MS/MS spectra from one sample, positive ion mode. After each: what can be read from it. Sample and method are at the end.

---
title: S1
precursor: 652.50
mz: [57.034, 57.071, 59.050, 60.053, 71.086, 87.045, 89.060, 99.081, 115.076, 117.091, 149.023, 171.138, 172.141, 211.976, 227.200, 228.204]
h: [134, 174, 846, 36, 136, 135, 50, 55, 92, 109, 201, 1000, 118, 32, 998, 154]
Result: By mass alone: 117.091 C6H13O2+, 87.045 C4H7O2+, 71.086 C5H11+, 59.050 C3H7O+, 57.071 C4H9+. No confident formula. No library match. Observed at 2416 s.

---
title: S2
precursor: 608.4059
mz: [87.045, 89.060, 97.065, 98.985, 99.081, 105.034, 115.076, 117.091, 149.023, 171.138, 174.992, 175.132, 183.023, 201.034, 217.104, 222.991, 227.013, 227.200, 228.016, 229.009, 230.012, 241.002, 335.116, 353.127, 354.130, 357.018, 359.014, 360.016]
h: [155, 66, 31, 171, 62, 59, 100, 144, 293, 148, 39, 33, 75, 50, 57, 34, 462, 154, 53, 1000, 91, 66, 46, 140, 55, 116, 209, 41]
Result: By mass alone: 117.091 C6H13O2+, 115.076 C6H11O2+, 99.081 C6H11O+, 89.060 C4H9O2+, 87.045 C4H7O2+. No confident formula. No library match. Observed at 2412 s.

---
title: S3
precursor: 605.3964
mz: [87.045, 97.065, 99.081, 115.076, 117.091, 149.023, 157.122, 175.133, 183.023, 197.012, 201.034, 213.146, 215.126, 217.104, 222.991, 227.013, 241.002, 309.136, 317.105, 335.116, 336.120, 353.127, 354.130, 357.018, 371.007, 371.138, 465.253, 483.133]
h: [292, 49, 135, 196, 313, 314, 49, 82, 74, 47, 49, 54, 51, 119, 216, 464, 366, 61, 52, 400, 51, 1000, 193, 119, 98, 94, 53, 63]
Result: By mass alone: 117.091 C6H13O2+, 115.076 C6H11O2+, 99.081 C6H11O+, 87.045 C4H7O2+. No confident formula. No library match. Observed at 2419 s.

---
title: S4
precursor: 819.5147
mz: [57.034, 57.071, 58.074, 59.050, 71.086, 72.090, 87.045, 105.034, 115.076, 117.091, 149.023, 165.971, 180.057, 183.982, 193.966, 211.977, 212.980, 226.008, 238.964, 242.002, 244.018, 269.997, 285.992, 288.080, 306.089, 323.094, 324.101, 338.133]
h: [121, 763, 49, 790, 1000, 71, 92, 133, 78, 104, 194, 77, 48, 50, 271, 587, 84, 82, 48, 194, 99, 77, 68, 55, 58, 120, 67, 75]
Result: By mass alone: 117.091 C6H13O2+, 115.076 C6H11O2+, 87.045 C4H7O2+, 71.086 C5H11+, 59.050 C3H7O+. No confident formula. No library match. Observed at 2417 s.

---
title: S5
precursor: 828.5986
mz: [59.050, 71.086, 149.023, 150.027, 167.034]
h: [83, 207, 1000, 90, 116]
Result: By mass alone: 71.086 C5H11+, 59.050 C3H7O+. No confident formula. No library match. Observed at 2409 s.

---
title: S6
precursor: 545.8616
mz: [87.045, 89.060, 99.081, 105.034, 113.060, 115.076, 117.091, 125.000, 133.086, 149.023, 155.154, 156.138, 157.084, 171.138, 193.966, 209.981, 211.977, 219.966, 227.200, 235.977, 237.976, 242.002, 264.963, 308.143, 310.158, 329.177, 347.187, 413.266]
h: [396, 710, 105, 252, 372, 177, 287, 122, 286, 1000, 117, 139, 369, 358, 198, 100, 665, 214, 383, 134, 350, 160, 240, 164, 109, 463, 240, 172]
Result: By mass alone: 117.091 C6H13O2+, 115.076 C6H11O2+, 113.060 C6H9O2+, 89.060 C4H9O2+, 87.045 C4H7O2+. Often a marker: 89.060 (polyethylene glycol unit); isomers are possible. No confident formula. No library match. Observed at 2424 s.

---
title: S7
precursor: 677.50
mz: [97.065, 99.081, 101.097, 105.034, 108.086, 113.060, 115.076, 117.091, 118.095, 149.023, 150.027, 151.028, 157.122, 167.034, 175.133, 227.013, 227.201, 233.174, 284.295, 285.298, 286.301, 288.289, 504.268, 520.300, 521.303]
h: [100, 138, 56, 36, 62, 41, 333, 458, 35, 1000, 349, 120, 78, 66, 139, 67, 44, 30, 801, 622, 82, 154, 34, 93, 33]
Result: By mass alone: 117.091 C6H13O2+, 115.076 C6H11O2+, 101.097 C6H13O+, 99.081 C6H11O+, 97.065 C6H9O+. No confident formula. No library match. Observed at 2424 s.

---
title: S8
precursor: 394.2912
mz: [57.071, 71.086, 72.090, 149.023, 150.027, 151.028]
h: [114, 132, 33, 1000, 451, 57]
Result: By mass alone: 71.086 C5H11+, 57.071 C4H9+. No confident formula. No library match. Observed at 2415 s.

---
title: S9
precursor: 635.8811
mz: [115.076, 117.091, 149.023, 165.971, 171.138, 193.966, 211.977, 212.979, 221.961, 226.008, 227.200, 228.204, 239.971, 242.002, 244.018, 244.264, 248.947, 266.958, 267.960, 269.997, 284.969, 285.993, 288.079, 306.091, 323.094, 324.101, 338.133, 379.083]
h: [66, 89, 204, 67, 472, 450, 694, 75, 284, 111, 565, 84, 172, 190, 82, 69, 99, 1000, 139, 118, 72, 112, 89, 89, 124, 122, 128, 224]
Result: By mass alone: 117.091 C6H13O2+, 115.076 C6H11O2+. No confident formula. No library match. Observed at 2418 s.

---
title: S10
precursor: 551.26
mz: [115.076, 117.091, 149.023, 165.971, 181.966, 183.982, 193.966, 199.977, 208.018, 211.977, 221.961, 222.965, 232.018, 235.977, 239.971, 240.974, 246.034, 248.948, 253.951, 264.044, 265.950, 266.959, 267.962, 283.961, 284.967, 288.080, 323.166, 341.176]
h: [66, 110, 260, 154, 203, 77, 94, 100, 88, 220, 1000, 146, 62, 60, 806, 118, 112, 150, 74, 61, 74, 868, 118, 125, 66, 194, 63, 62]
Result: By mass alone: 117.091 C6H13O2+, 115.076 C6H11O2+. No confident formula. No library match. Observed at 2414 s.

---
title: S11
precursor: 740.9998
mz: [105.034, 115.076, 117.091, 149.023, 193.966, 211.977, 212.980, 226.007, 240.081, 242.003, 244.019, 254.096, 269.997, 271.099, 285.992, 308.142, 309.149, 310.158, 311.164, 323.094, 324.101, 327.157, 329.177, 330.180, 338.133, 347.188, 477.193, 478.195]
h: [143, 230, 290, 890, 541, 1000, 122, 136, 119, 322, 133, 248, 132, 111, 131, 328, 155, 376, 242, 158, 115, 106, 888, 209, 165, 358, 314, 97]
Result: By mass alone: 117.091 C6H13O2+, 115.076 C6H11O2+. No confident formula. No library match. Observed at 2423 s.

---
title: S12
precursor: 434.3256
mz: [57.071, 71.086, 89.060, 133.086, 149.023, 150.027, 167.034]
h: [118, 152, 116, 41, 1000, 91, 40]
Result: By mass alone: 89.060 C4H9O2+, 71.086 C5H11+. No confident formula. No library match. Observed at 2412 s.

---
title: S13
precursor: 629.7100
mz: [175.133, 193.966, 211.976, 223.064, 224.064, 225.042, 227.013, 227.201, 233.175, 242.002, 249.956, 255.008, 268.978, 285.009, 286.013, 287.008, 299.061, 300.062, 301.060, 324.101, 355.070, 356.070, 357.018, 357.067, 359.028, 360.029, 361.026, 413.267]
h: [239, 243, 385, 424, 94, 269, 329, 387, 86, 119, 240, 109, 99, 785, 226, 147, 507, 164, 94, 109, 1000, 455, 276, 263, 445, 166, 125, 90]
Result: Reads as siloxane background ion. Observed at 2410 s.

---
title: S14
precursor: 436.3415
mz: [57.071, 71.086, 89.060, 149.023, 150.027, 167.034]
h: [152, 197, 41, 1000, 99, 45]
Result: By mass alone: 71.086 C5H11+, 57.071 C4H9+. No confident formula. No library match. Observed at 2424 s.

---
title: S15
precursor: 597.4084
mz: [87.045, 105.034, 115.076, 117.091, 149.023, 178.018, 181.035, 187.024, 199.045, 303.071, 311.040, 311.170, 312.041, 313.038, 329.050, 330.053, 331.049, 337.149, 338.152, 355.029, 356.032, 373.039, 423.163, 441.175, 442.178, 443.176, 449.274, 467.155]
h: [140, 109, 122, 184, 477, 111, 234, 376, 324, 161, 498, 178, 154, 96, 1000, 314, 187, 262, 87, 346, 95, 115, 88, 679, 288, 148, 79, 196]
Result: By mass alone: 117.091 C6H13O2+, 115.076 C6H11O2+, 87.045 C4H7O2+. No confident formula. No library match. Observed at 2422 s.

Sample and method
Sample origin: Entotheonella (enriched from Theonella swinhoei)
Acquired on: Q Exactive
Dataset: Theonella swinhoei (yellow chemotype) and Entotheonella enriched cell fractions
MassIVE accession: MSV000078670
